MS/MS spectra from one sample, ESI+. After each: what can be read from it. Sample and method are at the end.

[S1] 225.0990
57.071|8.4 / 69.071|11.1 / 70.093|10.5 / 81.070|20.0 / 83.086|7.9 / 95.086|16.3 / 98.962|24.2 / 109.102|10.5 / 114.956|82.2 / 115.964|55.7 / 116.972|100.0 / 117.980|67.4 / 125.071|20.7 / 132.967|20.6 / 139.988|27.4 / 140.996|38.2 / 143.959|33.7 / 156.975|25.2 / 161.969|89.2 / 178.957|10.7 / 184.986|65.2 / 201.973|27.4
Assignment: Likely inorganic or metal-containing ion. A better scan would help confirm this. Elutes at 9.1 min.

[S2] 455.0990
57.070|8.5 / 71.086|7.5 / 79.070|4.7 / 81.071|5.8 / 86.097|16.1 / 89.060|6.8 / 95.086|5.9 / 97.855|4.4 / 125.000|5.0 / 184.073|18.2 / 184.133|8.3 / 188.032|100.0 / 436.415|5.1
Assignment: By mass alone: 95.086 C7H11+, 89.060 C4H9O2+, 86.097 C5H12N+, 81.071 C6H9+, 71.086 C5H11+, 57.070 C4H9+. Elutes at 9.1 min.

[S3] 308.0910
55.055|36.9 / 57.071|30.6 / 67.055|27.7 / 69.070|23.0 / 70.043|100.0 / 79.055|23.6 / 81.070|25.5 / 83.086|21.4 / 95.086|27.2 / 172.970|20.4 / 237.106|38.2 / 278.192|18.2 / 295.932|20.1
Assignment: Ion formula probably C18H14NO4+. A better scan would help confirm this. Elutes at 9.1 min.

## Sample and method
Sample origin: Papio
MS platform: Q Exactive
Study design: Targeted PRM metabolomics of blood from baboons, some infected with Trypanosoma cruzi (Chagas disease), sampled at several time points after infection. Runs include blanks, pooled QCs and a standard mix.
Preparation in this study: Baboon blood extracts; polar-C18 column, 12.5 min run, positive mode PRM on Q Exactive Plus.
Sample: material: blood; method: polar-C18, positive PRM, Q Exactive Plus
Dataset: Massive UTEP BB Pos PRM 04192019
